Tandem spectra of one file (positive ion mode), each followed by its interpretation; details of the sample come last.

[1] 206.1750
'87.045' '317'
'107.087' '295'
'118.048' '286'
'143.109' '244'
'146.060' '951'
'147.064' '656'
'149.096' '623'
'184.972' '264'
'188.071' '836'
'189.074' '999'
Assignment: Best ion formula, uncertain: C10H24NO3+. Much of the strong signal is not assigned to this ion. It comes off at 60 s.

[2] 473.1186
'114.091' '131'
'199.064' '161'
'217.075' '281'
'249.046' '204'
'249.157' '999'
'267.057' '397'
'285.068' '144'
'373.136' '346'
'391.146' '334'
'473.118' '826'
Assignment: Fragments with one fitting formula: 114.091 C6H12NO+. Formula candidates: C14H27N4O10P2+ (93% of fragment height). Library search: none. It comes off at 62 s.

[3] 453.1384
'123.044' '472' [C7H7O2+]
'139.039' '999' [C7H7O3+]
'140.042' '81'
'147.044' '149' [C9H7O2+]
'151.041' '41'
'165.054' '238' [C9H9O3+]
'207.065' '64' [C11H11O4+]
'227.175' '88'
'291.086' '305' [C15H15O6+]
'292.089' '55'
Assignment: Tentatively Catechin 7-O-glucopyranoside, OCC1OC(Oc2cc(O)c3c(c2)OC(c2ccc(O)c(O)c2)C(O)C3)C(O)C(O)C1O or a related isomer (C21H24O11, [M+H]+). Confidence 0.50. It comes off at 63 s.
Chance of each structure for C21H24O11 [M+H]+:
  50% Catechin 7-O-glucopyranoside, OCC1OC(Oc2cc(O)c3c(c2)OC(c2ccc(O)c(O)c2)C(O)C3)C(O)C(O)C1O
  17% Catechin-5-O-glucoside, OCC1OC(Oc2cc(O)cc3c2CC(O)C(c2ccc(O)c(O)c2)O3)C(O)C(O)C1O
  7% Catechin 4'-O-glucopyranoside, OCC1OC(Oc2ccc(C3Oc4cc(O)cc(O)c4CC3O)cc2O)C(O)C(O)C1O
  5% Catechin 3'-glucoside, OCC1OC(Oc2cc(C3Oc4cc(O)cc(O)c4CC3O)ccc2O)C(O)C(O)C1O
  21% other

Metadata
Listed for the study as a whole: Homo sapiens, environmental samples
Mass spectrometer: Orbitrap (Q-Exactive)
Study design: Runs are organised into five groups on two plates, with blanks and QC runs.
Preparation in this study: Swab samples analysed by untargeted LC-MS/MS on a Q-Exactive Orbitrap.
Run details: material: swab
